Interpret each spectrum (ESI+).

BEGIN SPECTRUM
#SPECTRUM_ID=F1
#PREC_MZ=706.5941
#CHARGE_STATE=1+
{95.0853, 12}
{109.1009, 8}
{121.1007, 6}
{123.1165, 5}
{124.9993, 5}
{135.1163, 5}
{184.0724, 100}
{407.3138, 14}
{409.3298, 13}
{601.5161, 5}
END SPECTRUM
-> Low-mass fragments fit 135.1163 C10H15+, 121.1007 C9H13+, 109.1009 C8H13+, 95.0853 C7H11+. Elutes at 61.7 min.

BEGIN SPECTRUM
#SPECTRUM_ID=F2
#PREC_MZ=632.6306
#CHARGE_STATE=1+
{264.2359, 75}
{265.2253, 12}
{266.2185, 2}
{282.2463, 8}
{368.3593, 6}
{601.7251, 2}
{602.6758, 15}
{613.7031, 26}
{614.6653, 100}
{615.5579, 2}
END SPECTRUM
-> Composition C42H82NO2+; not identified further. A better scan would help confirm this. Some main peaks are unassigned, so the spectrum may be mixed. Elutes at 61.8 min.

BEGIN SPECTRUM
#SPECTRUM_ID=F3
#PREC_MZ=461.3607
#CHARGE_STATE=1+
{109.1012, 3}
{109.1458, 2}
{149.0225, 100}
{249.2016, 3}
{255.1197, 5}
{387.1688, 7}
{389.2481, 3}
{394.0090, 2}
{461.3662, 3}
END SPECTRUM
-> Ion C29H49O4+, likely [M+H]+ of C29H48O4; structure open. A better scan would help confirm this. Elutes at 62.1 min.
Peaks: 149.0225: C8H5O3+; 461.3662: C29H49O4+ (precursor)
Chance of each structure for C29H48O4 [M+H]+: 1-O-decyl 2-O-undecyl benzene-1,2-dicarboxylate, CCCCCCCCCCCOC(=O)c1ccccc1C(=O)OCCCCCCCCCC: 13%; 2-henicosoxycarbonylbenzoic acid, CCCCCCCCCCCCCCCCCCCCCOC(=O)c1ccccc1C(=O)O: 8%; not listed: 79%

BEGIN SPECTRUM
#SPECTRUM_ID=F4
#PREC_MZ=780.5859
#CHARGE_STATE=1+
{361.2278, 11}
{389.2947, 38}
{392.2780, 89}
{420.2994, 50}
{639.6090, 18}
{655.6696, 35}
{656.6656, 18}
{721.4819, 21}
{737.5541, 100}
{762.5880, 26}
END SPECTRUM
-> Best ion formula, uncertain: C45H83NO7P+. A better scan would help confirm this. Elutes at 62.4 min.

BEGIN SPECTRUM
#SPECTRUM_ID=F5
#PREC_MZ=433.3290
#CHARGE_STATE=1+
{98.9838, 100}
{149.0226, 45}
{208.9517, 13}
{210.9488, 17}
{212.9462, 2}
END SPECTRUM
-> Best ion formula, uncertain: C27H45O4+. Some main peaks are unassigned, so the spectrum may be mixed. Elutes at 62.5 min.

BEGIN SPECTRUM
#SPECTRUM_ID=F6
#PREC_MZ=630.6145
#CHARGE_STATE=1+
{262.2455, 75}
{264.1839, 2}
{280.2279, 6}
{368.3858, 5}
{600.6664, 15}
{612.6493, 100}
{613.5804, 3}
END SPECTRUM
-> Best ion formula, uncertain: C42H80NO2+. Some main peaks are unassigned, so the spectrum may be mixed. Elutes at 62.9 min.

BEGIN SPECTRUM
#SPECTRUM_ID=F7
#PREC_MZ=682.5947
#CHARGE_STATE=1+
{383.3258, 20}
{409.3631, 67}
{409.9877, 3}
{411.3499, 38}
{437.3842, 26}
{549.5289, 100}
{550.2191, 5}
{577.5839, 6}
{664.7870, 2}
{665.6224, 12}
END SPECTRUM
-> Composition C41H80NO6+; not identified further. A better scan would help confirm this. Elutes at 63.1 min.

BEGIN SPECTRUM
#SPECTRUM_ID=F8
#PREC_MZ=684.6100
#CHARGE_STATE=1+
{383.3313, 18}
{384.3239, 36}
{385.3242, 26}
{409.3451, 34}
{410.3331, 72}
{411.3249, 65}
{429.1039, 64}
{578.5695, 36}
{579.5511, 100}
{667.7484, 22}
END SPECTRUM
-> Best ion formula, uncertain: C41H82NO6+. A better scan would help confirm this. Some main peaks are unassigned, so the spectrum may be mixed. Elutes at 63.2 min.

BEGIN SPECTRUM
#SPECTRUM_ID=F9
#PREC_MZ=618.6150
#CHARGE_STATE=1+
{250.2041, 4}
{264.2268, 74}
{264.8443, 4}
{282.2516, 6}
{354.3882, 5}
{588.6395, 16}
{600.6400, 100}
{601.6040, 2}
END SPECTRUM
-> Composition C41H80NO2+; not identified further. A better scan would help confirm this. Some main peaks are unassigned, so the spectrum may be mixed. Elutes at 63.3 min.

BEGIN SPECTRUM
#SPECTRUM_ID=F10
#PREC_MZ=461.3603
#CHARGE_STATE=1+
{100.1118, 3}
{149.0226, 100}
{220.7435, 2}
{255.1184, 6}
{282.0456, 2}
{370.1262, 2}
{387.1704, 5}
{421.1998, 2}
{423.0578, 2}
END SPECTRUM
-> Ion C29H49O4+, likely [M+H]+ of C29H48O4; structure open. Likely class: Benzene and substituted derivatives. Elutes at 63.4 min.
Peaks: 149.0226: C8H5O3+
Chance of each structure for C29H48O4 [M+H]+: 1-O-decyl 2-O-undecyl benzene-1,2-dicarboxylate, CCCCCCCCCCCOC(=O)c1ccccc1C(=O)OCCCCCCCCCC: 16%; 2-henicosoxycarbonylbenzoic acid, CCCCCCCCCCCCCCCCCCCCCOC(=O)c1ccccc1C(=O)O: 10%; 2-O-heptan-2-yl 1-O-tetradecyl benzene-1,2-dicarboxylate, CCCCCCCCCCCCCCOC(=O)c1ccccc1C(=O)OC(C)CCCCC: 3%; not listed: 71%

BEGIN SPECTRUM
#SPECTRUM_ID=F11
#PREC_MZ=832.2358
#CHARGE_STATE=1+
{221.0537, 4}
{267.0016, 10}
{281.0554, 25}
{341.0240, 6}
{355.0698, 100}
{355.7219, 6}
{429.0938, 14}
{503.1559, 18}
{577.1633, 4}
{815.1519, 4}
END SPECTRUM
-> Likely siloxane background ion. A better scan would help confirm this. Elutes at 63.6 min.

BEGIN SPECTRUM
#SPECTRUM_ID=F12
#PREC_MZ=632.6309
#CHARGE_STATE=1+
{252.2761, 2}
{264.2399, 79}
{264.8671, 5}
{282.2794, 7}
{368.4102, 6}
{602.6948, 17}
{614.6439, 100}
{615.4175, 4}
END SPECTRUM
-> Composition C42H82NO2+; not identified further. A better scan would help confirm this. Some main peaks are unassigned, so the spectrum may be mixed. Elutes at 64.2 min.

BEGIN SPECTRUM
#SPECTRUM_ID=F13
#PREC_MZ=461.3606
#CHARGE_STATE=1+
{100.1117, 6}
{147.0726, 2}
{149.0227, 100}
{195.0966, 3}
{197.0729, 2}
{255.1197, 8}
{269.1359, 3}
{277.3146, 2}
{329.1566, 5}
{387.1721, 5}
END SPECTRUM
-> Best ion formula, uncertain: C29H49O4+. This ion alone may not settle the call. Elutes at 64.4 min.
Peaks: 149.0227: C8H5O3+

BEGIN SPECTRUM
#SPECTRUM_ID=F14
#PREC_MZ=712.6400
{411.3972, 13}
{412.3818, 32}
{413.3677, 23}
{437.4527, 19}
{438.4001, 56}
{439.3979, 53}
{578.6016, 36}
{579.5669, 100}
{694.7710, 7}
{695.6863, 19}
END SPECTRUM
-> Best ion formula, uncertain: C43H86NO6+. Elutes at 65.0 min.

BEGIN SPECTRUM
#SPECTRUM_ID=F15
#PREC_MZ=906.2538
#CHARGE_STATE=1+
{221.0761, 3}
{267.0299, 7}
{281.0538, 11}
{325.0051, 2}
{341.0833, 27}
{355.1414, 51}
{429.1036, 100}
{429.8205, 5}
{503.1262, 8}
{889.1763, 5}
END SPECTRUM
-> Likely siloxane background ion. A better scan would help confirm this. Elutes at 65.1 min.

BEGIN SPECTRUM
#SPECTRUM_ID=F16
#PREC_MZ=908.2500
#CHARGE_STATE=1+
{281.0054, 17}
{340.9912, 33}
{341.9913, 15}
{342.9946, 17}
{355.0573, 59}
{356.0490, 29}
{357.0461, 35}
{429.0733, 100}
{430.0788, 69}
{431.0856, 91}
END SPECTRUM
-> Likely siloxane background ion. A better scan would help confirm this. Elutes at 65.2 min.

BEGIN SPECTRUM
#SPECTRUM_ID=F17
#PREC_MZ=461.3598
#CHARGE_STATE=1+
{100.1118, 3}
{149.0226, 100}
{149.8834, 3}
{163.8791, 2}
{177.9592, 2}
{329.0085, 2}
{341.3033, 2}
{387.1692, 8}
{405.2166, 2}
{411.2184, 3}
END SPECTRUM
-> Ion C29H49O4+, likely [M+H]+ of C29H48O4; structure open. Likely class: Benzene and substituted derivatives. Elutes at 65.7 min.
Peaks: 149.0226: C8H5O3+
Chance of each structure for C29H48O4 [M+H]+: 1-O-decyl 2-O-undecyl benzene-1,2-dicarboxylate, CCCCCCCCCCCOC(=O)c1ccccc1C(=O)OCCCCCCCCCC: 16%; 2-henicosoxycarbonylbenzoic acid, CCCCCCCCCCCCCCCCCCCCCOC(=O)c1ccccc1C(=O)O: 10%; 2-O-heptan-2-yl 1-O-tetradecyl benzene-1,2-dicarboxylate, CCCCCCCCCCCCCCOC(=O)c1ccccc1C(=O)OC(C)CCCCC: 3%; not listed: 71%

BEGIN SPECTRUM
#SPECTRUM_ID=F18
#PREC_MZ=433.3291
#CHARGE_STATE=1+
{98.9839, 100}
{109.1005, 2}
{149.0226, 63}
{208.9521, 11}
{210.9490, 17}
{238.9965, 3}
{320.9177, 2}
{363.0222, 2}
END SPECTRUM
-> Best ion formula, uncertain: C27H45O4+. Some main peaks are unassigned, so the spectrum may be mixed. Elutes at 65.8 min.

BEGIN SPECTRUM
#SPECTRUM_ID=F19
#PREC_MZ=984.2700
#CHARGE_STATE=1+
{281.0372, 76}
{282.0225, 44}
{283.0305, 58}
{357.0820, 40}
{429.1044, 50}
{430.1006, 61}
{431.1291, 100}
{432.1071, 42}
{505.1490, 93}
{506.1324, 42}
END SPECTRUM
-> Likely siloxane background ion. A better scan would help confirm this. Elutes at 66.4 min.

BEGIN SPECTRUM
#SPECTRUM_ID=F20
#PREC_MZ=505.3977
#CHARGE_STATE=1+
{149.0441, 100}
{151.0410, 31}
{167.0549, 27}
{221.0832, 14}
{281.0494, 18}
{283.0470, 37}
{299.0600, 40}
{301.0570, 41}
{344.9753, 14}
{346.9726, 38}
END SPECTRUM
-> Low-mass fragments fit 149.0441 C5H9O5+. Elutes at 66.6 min.

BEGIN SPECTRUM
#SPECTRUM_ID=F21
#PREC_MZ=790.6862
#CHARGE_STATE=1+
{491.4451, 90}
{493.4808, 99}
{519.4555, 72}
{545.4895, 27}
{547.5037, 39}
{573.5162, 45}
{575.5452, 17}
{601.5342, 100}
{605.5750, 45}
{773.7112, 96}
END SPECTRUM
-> Composition C49H92NO6+; not identified further. A better scan would help confirm this. Elutes at 66.7 min.

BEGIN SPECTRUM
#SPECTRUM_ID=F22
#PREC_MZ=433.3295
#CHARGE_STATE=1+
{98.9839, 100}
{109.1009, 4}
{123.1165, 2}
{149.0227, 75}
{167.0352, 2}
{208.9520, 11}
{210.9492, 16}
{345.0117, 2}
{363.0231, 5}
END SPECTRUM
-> Best ion formula, uncertain: C27H45O4+. Some main peaks are unassigned, so the spectrum may be mixed. Elutes at 67.0 min.

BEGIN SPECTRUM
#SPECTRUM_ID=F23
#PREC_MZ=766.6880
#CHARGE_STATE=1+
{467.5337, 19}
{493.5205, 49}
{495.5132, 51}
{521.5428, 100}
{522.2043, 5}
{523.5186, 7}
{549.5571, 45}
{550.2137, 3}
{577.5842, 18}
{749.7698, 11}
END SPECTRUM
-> Composition C47H92NO6+; not identified further. A better scan would help confirm this. Elutes at 67.5 min.

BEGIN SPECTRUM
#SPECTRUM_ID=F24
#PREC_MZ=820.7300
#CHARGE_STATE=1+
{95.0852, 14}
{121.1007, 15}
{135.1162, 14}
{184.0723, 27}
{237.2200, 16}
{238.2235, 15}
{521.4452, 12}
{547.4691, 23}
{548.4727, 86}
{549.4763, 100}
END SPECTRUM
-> Best ion formula, uncertain: C51H98NO6+. A better scan would help confirm this. Elutes at 67.7 min.

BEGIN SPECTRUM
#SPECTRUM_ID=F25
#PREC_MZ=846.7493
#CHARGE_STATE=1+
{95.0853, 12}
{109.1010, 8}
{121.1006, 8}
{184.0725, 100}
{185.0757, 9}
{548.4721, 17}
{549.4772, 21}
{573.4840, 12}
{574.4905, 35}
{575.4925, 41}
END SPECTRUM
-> Low-mass fragments fit 121.1006 C9H13+, 109.1010 C8H13+, 95.0853 C7H11+. Elutes at 67.8 min.

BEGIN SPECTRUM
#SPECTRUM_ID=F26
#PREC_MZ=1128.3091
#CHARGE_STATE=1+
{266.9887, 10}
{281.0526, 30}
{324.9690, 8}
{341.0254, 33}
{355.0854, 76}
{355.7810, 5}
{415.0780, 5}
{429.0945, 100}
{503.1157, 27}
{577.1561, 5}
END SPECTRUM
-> Likely siloxane background ion. A better scan would help confirm this. Elutes at 68.2 min.

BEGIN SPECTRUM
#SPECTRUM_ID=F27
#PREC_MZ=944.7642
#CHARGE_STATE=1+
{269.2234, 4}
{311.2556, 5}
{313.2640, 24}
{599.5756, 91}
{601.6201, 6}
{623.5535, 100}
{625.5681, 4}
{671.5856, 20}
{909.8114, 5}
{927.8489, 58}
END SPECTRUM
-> Ion C61H102NO6+, likely [M+NH4]+ of C61H98O6; structure open. A better scan would help confirm this. Elutes at 68.2 min.
Peaks: 311.2556: C19H35O3+; 599.5756: C41H75O2+; 623.5535: C46H71+; 625.5681: C46H73+

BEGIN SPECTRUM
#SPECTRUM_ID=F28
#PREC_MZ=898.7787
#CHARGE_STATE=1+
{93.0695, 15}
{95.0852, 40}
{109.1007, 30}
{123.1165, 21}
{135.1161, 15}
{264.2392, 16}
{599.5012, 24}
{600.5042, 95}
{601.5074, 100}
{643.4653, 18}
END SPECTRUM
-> Composition C57H104NO6+; not identified further. Elutes at 68.3 min.

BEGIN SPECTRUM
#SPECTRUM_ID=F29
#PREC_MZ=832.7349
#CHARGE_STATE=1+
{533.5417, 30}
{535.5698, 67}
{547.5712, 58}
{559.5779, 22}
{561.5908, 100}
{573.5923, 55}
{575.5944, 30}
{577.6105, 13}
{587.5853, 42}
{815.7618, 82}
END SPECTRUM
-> Best ion formula, uncertain: C52H98NO6+. Elutes at 68.5 min.

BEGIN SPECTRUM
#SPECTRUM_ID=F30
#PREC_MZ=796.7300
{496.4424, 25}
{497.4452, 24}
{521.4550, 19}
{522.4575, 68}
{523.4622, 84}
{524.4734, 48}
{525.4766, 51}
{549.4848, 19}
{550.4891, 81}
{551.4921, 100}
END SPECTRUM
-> Unassigned. Elutes at 68.6 min.

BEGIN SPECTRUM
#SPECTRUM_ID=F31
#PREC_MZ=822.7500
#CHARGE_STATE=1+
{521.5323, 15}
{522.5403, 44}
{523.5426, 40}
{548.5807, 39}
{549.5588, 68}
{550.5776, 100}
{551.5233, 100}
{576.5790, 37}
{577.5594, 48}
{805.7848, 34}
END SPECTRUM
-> Best ion formula, uncertain: C51H100NO6+. Elutes at 68.7 min.

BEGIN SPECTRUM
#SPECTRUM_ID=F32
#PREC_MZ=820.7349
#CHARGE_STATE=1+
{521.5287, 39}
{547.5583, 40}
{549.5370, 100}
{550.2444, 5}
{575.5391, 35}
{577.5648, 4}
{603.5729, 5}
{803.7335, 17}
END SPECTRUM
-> Composition C51H98NO6+; not identified further. A better scan would help confirm this. Elutes at 68.7 min.

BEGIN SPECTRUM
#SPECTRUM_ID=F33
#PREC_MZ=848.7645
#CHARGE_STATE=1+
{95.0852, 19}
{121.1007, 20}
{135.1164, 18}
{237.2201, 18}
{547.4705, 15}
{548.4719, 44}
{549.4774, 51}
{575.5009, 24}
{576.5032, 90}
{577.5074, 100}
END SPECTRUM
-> Low-mass fragments fit 135.1164 C10H15+, 121.1007 C9H13+, 95.0852 C7H11+. Elutes at 68.7 min.

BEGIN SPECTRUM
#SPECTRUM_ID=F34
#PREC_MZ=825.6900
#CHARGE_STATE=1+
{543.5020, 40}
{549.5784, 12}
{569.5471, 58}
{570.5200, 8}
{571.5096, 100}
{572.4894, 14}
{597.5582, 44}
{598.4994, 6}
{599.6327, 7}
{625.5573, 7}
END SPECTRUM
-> Best ion formula, uncertain: C51H94NaO6+. A better scan would help confirm this. Elutes at 68.8 min.

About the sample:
Organism or sample type: Mus musculus
Acquired on: LTQ Orbitrap Velos
Study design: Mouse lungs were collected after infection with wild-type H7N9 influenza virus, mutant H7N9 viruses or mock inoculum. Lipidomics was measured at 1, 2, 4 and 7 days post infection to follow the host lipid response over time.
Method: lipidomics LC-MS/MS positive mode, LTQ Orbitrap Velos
Material: lung
Time: 7 days
Title: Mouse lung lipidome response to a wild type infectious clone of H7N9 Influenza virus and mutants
Keywords: omics, lipidomics, H7N9
